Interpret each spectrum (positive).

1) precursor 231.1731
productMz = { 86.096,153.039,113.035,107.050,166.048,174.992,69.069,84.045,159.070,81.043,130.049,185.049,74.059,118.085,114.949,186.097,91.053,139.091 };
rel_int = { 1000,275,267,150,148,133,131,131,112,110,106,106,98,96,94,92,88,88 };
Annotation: Likely formula C11H22N2O3 ([M+H]+, ion C11H23N2O3+). A better scan would help confirm this. Confidence 0.79. RT 1.0 min.
Possible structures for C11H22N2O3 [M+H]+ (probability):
  H-Ile-Val-OH, CCC(C)C(N)C(=O)NC(C(=O)O)C(C)C 0.38
  Leucylvaline, CC(C)CC(N)C(=O)NC(C(=O)O)C(C)C 0.05
  something else 0.57

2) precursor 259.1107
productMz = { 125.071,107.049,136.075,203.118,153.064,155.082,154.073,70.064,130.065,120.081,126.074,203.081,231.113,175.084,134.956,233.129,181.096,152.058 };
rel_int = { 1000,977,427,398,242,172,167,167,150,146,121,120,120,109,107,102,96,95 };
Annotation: Losses from the precursor: CO to 231.113, C5H7NO3 to 130.065. Main product ions: 125.071 C6H9N2O+, 107.049 C7H7O+. Tentatively O=C1NC(Cc2ccc(O)cc2)C(=O)N2CCC=C12 (C14H14N2O3, [M+H]+). Confidence 0.54. RT 1.3 min.
Possible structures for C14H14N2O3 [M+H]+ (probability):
  O=C1NC(Cc2ccc(O)cc2)C(=O)N2CCC=C12 0.54
  something else 0.46

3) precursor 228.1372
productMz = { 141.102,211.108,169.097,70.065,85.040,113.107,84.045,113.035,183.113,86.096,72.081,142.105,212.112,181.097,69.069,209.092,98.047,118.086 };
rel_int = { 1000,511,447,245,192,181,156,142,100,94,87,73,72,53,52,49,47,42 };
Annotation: Losses from the precursor: NH3 to 211.108. Likely formula C10H17N3O3 ([M+H]+, ion C10H18N3O3+). Likely class: Carboxylic acids and derivatives. Confidence 0.86. RT 1.2 min.
Possible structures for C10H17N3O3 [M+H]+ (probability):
  Cordycedipeptide A, CCC(C)C1NC(=O)C(CC(N)=O)NC1=O 0.39
  CC(C)CC1NC(=O)C(CC(N)=O)NC1=O 0.20
  something else 0.41

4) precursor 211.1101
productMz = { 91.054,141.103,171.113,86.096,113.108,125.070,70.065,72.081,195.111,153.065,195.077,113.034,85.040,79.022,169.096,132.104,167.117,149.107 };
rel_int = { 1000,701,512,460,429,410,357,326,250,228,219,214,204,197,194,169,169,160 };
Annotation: Likely formula C10H14N2O3 ([M+H]+, ion C10H15N2O3+). Confidence 0.80. RT 1.2 min.
Possible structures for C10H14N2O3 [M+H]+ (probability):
  Cyclic-Pro-hyp, O=C1C2CC(O)CN2C(=O)C2CCCN12 0.14
  something else 0.86

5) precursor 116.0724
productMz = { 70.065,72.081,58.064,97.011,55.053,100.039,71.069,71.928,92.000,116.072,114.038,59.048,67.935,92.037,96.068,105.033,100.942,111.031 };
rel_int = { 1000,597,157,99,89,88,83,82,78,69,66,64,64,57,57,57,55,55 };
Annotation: Losses from the precursor: CO2 to 72.081, CH2O2 to 70.065. Fragment formulas: 72.081 C4H10N+, 70.065 C4H8N+. Likely formula C5H9NO2 ([M+H]+, ion C5H10NO2+). Confidence 0.86. RT 0.9 min.
Possible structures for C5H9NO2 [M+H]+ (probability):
  Proline, O=C(O)C1CCCN1 0.16
  something else 0.84

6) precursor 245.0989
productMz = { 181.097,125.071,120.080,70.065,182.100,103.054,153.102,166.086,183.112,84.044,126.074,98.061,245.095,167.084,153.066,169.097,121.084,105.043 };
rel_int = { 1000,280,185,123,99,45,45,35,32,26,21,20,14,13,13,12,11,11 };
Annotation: [M+H]+ of C10H16N2O3S; a weak lead is Cyclo(L-Pro-OMet), C[S+]([O-])CCC1NC(=O)C2CCCN2C1=O or something close to it. Confidence 0.63. RT 1.1 min.
Possible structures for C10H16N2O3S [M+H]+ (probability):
  Cyclo(L-Pro-OMet), C[S+]([O-])CCC1NC(=O)C2CCCN2C1=O 0.63
  something else 0.37

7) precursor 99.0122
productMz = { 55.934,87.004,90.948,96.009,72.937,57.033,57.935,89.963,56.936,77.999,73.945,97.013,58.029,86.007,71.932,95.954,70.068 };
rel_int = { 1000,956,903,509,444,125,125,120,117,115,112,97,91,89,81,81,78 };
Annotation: Reads as inorganic or metal-containing ion. Confidence 0.80. RT 0.6 min.

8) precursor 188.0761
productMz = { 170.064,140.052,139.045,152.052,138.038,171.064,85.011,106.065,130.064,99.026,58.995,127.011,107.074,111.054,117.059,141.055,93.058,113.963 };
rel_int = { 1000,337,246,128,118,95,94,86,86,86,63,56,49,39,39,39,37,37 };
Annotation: Losses from the precursor: H2O to 170.064, 2 H2O to 152.052. Peaks explained: 170.064 C8H12NOS+, 152.052 C8H10NS+, 140.052 C7H10NS+, 138.038 C7H8NS+. Likely formula C8H13NO2S ([M+H]+, ion C8H14NO2S+). Confidence 0.85. RT 1.2 min.

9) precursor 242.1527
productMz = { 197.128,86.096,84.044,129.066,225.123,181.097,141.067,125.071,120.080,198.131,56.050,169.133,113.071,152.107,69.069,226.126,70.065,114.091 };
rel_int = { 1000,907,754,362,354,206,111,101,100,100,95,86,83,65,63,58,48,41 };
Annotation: Losses from the precursor: NH3 to 225.123, CH3NO to 197.128. [M+H]+ of C11H19N3O3; a weak lead is CC(C)CC1NC(=O)C(CCC(N)=O)NC1=O or something close to it. Likely class: Carboxylic acids and derivatives. Confidence 0.60. RT 1.3 min.
Possible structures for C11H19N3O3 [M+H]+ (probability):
  CC(C)CC1NC(=O)C(CCC(N)=O)NC1=O 0.60
  3-(5-butan-2-yl-3,6-dioxopiperazin-2-yl)propanamide, CCC(C)C1NC(=O)C(CCC(N)=O)NC1=O (in silico) 0.03
  something else 0.37

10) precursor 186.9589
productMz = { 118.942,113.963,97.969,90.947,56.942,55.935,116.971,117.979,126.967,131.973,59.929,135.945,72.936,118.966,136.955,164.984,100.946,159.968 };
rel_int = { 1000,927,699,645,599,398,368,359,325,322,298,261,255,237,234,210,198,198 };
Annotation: No confident match or formula. RT 0.1 min.

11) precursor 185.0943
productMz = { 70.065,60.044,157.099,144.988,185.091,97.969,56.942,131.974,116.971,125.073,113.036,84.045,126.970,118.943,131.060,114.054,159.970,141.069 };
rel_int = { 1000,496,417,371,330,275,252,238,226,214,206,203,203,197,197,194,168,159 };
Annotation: Losses from the precursor: 3 H2O to 131.060. Main product ions: 131.060 C8H7N2+, 114.054 C5H8NO2+, 84.045 C4H6NO+, 70.065 C4H8N+, 60.044 C2H6NO+. Likely formula C8H12N2O3 ([M+H]+, ion C8H13N2O3+). Some main peaks are unassigned, so the spectrum may be mixed. RT 1.0 min.

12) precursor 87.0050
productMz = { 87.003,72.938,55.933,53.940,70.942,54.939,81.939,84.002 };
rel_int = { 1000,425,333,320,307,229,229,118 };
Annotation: Reads as inorganic or metal-containing ion. Confidence 0.80. RT 0.0 min.

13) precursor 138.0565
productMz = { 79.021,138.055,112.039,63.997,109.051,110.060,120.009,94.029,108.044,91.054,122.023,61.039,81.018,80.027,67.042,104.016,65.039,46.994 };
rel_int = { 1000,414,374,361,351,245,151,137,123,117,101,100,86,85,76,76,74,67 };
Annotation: Losses from the precursor: CO to 110.060, CH2O to 108.044. Tentative composition C7H8NO2+. May be an in-source fragment. RT 1.3 min.

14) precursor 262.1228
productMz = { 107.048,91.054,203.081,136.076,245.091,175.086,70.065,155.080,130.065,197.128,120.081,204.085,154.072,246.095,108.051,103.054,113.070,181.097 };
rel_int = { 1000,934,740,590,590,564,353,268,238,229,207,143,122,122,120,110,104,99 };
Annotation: Fragments with one fitting formula: 130.065 C9H8N+, 113.070 C5H9N2O+, 103.054 C8H7+, 91.054 C7H7+, 70.065 C4H8N+. RT 1.3 min.

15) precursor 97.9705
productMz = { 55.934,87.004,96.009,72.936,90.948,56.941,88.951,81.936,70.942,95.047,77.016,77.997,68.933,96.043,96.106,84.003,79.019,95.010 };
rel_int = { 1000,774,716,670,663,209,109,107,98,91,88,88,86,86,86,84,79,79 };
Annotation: Reads as iron adduct ion (FeC2H4N+). Confidence 0.97. RT 0.7 min.

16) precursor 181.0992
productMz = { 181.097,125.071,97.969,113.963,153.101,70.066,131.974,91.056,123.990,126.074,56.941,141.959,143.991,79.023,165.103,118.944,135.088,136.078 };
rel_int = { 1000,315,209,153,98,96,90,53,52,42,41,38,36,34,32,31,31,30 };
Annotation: Losses from the precursor: CO to 153.101. Peaks explained: 153.101 C8H13N2O+, 125.071 C6H9N2O+. Tentative composition C9H13N2O2+. May be an in-source fragment. RT 1.2 min.

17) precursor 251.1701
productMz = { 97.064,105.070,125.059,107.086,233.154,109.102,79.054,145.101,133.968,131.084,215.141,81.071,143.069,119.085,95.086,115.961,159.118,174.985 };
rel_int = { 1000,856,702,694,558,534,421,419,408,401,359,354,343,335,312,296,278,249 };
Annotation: Tentative composition C12H27O3S+. RT 0.5 min.

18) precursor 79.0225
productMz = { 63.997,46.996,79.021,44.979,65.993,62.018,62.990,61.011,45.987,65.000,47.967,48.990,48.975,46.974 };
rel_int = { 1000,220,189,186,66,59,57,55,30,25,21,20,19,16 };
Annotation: Losses from the precursor: CH4O to 46.996. Assigned ions: 46.996 CH3S+, 44.979 CHS+. [M+H]+ of C2H6OS: Dimethyl sulfoxide, C[S+](C)[O-]. Likely class: Sulfoxides. Confidence 0.91. RT 1.1 min.
Possible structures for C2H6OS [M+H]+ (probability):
  Dimethyl sulfoxide, C[S+](C)[O-] 0.91
  something else 0.09

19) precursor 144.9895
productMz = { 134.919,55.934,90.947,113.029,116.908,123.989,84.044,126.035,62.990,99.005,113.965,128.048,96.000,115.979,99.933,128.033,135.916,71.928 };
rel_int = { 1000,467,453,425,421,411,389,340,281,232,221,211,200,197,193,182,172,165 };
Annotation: Reads as inorganic or metal-containing ion. A better scan would help confirm this. Confidence 0.77. RT 1.2 min.

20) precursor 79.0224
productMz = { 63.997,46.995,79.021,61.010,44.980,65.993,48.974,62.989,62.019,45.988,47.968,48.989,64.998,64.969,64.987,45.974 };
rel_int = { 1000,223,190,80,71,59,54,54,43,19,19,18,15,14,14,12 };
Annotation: Losses from the precursor: CH4O to 46.995. [M+H]+ of C2H6OS: Dimethyl sulfoxide, C[S+](C)[O-]. Likely class: Sulfoxides. Confidence 0.91. RT 1.0 min.
Possible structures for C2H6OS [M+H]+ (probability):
  Dimethyl sulfoxide, C[S+](C)[O-] 0.91
  something else 0.09

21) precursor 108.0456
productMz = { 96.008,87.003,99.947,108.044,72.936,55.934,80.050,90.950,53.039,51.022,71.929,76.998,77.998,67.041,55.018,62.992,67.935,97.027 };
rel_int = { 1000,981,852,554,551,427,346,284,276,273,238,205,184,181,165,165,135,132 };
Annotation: Losses from the precursor: CO to 80.050. Tentative composition C6H6NO+. The call may need more than this one scan. Some main peaks are unassigned, so the spectrum may be mixed. RT 1.0 min.

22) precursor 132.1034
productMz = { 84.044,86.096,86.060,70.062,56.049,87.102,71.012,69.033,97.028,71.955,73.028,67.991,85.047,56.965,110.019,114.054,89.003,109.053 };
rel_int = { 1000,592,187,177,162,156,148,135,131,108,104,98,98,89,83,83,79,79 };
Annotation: Losses from the precursor: CH2O2 to 86.096, C2H6O to 86.060, C3H9N to 73.028. Likely formula C6H13NO2 ([M+H]+, ion C6H14NO2+). Confidence 0.89. RT 0.9 min.

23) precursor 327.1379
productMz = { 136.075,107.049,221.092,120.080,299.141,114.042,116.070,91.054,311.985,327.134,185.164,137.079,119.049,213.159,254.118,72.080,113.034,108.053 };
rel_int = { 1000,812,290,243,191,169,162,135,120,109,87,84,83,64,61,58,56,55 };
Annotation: Likely O=C1NC(Cc2ccc(O)cc2)C(=O)NC1Cc1ccc(O)cc1 or a close isomer (C18H18N2O4, [M+H]+). Likely class: Carboxylic acids and derivatives. Confidence 0.75. RT 1.4 min.
Possible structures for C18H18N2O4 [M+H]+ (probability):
  O=C1NC(Cc2ccc(O)cc2)C(=O)NC1Cc1ccc(O)cc1 0.75
  something else 0.25

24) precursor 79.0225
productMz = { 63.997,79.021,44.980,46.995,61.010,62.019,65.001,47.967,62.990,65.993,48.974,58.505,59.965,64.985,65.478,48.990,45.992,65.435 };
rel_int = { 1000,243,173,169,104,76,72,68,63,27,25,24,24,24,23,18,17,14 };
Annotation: Losses from the precursor: H2O to 61.010, CH4O to 46.995. [M+H]+ of C2H6OS: Dimethyl sulfoxide, C[S+](C)[O-]. Likely class: Sulfoxides. Confidence 0.90. RT 1.0 min.
Possible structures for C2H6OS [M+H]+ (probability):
  Dimethyl sulfoxide, C[S+](C)[O-] 0.90
  something else 0.10

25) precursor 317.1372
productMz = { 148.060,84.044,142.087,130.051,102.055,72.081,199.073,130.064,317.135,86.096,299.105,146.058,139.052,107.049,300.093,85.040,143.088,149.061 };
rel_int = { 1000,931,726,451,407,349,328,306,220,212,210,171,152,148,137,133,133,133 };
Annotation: Likely formula C13H20N2O7 ([M+H]+, ion C13H21N2O7+). Likely class: Carboxylic acids and derivatives. Confidence 0.83. RT 1.4 min.

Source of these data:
Mass spectrometer: Xevo G2 Q-Tof
This injection: run type: medium control
Title: Stachybotrys at
MassIVE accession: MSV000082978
